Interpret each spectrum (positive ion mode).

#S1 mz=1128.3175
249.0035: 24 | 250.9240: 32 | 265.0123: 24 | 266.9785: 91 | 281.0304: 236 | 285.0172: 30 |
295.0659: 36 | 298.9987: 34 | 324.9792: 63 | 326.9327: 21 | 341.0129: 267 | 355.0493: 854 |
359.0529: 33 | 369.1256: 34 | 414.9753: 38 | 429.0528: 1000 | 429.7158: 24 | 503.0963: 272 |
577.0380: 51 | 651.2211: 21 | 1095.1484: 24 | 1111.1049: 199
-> Likely siloxane background ion. A better scan would help confirm this. (p = 0.93). It comes off at 1522 s.

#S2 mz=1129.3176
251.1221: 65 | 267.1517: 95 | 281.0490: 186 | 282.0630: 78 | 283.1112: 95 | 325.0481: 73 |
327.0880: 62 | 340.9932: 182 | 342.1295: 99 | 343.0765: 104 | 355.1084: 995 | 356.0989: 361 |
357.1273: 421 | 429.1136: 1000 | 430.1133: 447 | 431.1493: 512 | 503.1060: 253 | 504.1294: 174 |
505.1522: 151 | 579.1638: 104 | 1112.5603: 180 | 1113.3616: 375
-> Likely siloxane background ion. A better scan would help confirm this. (p = 0.93). It comes off at 1532 s.

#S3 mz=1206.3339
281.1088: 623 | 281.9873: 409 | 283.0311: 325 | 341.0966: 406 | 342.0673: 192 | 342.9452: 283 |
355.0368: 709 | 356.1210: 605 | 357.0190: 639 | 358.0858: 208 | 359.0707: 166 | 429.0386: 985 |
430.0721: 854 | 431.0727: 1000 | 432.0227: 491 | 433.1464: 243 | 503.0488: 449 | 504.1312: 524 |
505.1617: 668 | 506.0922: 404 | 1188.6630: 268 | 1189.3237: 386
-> Likely siloxane background ion. A better scan would help confirm this. (p = 0.93). It comes off at 1544 s.

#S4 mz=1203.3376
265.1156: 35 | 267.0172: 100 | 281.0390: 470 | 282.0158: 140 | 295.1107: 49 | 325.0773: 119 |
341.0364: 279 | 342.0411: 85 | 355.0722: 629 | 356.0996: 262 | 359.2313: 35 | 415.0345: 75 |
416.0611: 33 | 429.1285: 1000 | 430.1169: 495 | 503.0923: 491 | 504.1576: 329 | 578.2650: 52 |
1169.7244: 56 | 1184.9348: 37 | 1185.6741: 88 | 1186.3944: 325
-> Likely siloxane background ion. A better scan would help confirm this. (p = 0.93). It comes off at 1551 s.

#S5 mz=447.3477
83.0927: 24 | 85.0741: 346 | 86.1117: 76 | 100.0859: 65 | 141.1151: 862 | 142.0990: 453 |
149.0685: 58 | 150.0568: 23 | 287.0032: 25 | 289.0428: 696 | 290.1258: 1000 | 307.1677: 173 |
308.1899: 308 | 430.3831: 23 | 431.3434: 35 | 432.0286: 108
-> Best ion formula, uncertain: C28H47O4+. A better scan would help confirm this. Some main peaks are unassigned, so the spectrum may be mixed. It comes off at 1561 s.

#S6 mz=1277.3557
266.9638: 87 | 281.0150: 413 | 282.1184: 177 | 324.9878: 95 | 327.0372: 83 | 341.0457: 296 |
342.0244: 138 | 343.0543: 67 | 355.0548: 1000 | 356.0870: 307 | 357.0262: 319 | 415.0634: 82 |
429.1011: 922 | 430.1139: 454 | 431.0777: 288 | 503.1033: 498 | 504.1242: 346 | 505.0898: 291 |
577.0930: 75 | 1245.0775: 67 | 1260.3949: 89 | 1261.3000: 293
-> Likely siloxane background ion. A better scan would help confirm this. (p = 0.93). It comes off at 1562 s.

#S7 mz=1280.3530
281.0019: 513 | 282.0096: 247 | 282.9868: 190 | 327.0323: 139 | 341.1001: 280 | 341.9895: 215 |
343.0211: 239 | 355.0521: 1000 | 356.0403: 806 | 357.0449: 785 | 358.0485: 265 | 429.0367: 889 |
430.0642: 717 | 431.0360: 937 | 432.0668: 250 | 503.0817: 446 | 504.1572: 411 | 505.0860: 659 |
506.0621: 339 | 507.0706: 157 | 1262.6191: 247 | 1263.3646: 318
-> Likely siloxane background ion. A better scan would help confirm this. (p = 0.93). It comes off at 1564 s.

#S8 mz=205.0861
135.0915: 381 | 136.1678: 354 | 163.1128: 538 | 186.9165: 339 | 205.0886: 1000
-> Composition C12H13O3+; not identified further. A better scan would help confirm this. It comes off at 1576 s.

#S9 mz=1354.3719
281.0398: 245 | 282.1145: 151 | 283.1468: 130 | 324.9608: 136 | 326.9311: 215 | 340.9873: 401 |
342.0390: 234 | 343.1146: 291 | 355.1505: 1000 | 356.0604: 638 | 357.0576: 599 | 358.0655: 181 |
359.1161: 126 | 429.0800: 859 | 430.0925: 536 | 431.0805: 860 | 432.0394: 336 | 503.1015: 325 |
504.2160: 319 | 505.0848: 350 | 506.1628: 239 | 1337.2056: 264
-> Likely siloxane background ion. A better scan would help confirm this. (p = 0.93). It comes off at 1580 s.

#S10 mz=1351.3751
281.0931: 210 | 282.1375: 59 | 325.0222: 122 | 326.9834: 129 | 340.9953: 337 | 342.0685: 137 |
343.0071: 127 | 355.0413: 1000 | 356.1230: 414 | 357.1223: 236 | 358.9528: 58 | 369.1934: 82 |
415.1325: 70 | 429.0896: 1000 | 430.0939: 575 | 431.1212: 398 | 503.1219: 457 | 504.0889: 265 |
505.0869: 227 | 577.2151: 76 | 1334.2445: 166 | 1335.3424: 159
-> Likely siloxane background ion. A better scan would help confirm this. (p = 0.93). It comes off at 1587 s.

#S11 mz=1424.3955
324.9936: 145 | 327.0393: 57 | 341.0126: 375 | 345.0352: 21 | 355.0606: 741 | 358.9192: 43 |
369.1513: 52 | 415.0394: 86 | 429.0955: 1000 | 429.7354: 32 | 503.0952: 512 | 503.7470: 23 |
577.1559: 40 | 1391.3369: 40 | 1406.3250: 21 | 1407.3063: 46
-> Likely siloxane background ion. A better scan would help confirm this. (p = 0.93). It comes off at 1596 s.

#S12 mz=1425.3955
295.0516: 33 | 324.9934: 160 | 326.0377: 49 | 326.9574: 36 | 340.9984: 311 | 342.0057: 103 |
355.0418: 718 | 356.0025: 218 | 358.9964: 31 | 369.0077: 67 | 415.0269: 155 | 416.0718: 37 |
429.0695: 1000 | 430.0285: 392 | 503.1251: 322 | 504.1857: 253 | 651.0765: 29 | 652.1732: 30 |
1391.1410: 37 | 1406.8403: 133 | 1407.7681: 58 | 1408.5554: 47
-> Likely siloxane background ion. A better scan would help confirm this. (p = 0.93). It comes off at 1605 s.

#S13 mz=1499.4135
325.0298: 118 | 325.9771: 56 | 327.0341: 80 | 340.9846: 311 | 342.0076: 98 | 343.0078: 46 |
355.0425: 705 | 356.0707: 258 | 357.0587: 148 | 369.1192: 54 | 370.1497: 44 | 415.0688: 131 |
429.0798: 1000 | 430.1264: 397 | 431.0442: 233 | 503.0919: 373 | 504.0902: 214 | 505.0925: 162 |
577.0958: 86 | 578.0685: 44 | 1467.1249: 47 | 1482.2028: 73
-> Likely siloxane background ion. A better scan would help confirm this. (p = 0.93). It comes off at 1609 s.

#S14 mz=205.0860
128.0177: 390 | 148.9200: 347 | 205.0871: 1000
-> Best ion formula, uncertain: C12H13O3+. A better scan would help confirm this. It comes off at 1619 s.

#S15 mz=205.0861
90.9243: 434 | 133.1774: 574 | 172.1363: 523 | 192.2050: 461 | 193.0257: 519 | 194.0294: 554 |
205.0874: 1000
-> Best ion formula, uncertain: C12H13O3+. A better scan would help confirm this. It comes off at 1644 s.

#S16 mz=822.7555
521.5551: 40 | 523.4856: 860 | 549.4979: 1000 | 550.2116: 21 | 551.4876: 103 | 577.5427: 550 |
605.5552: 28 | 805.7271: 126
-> Composition C51H100NO6+; not identified further. A better scan would help confirm this. It comes off at 1652 s.

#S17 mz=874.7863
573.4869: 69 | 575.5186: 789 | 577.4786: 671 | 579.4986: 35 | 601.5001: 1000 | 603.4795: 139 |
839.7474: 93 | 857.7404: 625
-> Best ion formula, uncertain: C55H104NO6+. Some main peaks are unassigned, so the spectrum may be mixed. It comes off at 1664 s.

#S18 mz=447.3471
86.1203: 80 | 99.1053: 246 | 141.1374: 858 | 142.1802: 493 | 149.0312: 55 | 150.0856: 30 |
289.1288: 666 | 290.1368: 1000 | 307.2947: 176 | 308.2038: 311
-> Composition C28H47O4+; not identified further. A better scan would help confirm this. Some main peaks are unassigned, so the spectrum may be mixed. It comes off at 1671 s.

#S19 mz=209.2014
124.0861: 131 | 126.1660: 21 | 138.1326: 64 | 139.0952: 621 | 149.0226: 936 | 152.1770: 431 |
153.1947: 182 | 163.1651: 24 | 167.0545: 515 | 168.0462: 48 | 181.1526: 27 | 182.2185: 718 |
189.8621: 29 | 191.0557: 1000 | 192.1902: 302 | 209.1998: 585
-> Composition C13H25N2+; not identified further. A better scan would help confirm this. Some main peaks are unassigned, so the spectrum may be mixed. It comes off at 1675 s.

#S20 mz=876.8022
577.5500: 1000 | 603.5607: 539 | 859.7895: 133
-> Composition C55H106NO6+; not identified further. A better scan would help confirm this. It comes off at 1678 s.

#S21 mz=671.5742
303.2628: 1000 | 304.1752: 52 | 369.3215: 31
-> Composition C45H76NaO2+; not identified further. A better scan would help confirm this. It comes off at 1697 s.

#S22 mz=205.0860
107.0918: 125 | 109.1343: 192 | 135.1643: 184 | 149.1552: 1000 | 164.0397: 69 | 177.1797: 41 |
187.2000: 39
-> Composition C12H13O3+; not identified further. A better scan would help confirm this. Some main peaks are unassigned, so the spectrum may be mixed. It comes off at 1700 s.

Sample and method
Species: Homo sapiens
Acquired on: LTQ Velos ETD
Clinical group: reference population (no known metabolic disease)
Material: cerebrospinal fluid
Method: lipidomics LC-MS/MS positive mode
Title: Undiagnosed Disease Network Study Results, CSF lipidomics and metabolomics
